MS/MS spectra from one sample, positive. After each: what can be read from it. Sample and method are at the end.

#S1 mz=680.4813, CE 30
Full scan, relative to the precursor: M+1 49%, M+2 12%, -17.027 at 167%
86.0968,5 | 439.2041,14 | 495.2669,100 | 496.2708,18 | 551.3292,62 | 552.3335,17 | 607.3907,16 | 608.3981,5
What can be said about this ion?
[M+NH4]+ of C42H63O4P; a weak lead is Tris(2,4-di-tert-butylphenyl)phosphate, CC(C)(C)c1ccc(OP(=O)(Oc2ccc(C(C)(C)C)cc2C(C)(C)C)Oc2ccc(C(C)(C)C)cc2C(C)(C)C)c(C(C)(C)C)c1 or something close to it. tR 7.4 min.
Possible structures for C42H63O4P [M+NH4]+ (probability): Tris(2,4-di-tert-butylphenyl)phosphate, CC(C)(C)c1ccc(OP(=O)(Oc2ccc(C(C)(C)C)cc2C(C)(C)C)Oc2ccc(C(C)(C)C)cc2C(C)(C)C)c(C(C)(C)C)c1 (43%); tris(3,5-ditert-butylphenyl) phosphate, CC(C)(C)c1cc(OP(=O)(Oc2cc(C(C)(C)C)cc(C(C)(C)C)c2)Oc2cc(C(C)(C)C)cc(C(C)(C)C)c2)cc(C(C)(C)C)c1 (5%); something else (52%)
Peak assignments: 439.2041: C26H32O4P+; 495.2669: C30H40O4P+; 551.3292: C34H48O4P+; 607.3907: C38H56O4P+

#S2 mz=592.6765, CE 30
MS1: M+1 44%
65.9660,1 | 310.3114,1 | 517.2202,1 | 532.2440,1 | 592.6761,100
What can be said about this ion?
Reads as siloxane background ion. A better scan would help confirm this. tR 7.4 min.

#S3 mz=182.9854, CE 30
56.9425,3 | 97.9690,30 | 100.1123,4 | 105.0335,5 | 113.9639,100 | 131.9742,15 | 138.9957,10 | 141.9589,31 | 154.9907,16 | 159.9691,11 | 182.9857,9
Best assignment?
Reads as inorganic or metal-containing ion. tR 7.5 min.

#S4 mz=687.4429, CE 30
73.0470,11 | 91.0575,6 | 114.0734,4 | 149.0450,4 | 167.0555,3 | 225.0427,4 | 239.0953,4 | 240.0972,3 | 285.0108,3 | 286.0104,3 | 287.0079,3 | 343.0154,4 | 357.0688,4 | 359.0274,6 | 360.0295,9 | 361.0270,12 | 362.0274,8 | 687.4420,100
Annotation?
Low-mass fragments fit 149.0450 C5H9O5+. The spectrum may be mixed. tR 7.5 min.

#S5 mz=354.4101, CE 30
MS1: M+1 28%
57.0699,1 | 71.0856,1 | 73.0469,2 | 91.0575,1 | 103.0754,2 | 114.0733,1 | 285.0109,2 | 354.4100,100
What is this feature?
Reads as siloxane background ion. tR 7.4 min.

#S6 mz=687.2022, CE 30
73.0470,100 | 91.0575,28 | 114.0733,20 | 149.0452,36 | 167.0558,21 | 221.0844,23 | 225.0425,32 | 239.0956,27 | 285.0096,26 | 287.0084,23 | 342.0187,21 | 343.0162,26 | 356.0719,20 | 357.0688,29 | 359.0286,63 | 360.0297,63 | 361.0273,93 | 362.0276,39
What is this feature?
Reads as siloxane background ion. The spectrum may be mixed. tR 7.4 min.

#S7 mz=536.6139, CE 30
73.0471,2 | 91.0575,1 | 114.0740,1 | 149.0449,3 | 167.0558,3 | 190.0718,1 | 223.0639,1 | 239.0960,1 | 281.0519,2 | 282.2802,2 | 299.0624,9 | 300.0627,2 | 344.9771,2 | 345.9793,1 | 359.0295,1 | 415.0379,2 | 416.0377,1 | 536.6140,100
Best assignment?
Low-mass fragments fit 149.0449 C5H9O5+. The spectrum may be mixed. tR 7.4 min.

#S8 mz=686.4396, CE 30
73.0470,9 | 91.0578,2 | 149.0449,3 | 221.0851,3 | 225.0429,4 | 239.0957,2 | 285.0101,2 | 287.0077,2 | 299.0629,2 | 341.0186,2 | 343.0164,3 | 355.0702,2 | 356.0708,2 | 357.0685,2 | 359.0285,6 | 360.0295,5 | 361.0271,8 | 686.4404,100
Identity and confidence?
Reads as siloxane background ion. The spectrum may be mixed. tR 7.4 min.

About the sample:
Species: Staphylococcus xylosus
Instrument: Thermo Orbitrap Exploris 120
Group: psychrophile
Material: sterilized milk culture
Method: positive ion mode
Treatment: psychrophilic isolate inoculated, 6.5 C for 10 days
Strain: isolate E63
This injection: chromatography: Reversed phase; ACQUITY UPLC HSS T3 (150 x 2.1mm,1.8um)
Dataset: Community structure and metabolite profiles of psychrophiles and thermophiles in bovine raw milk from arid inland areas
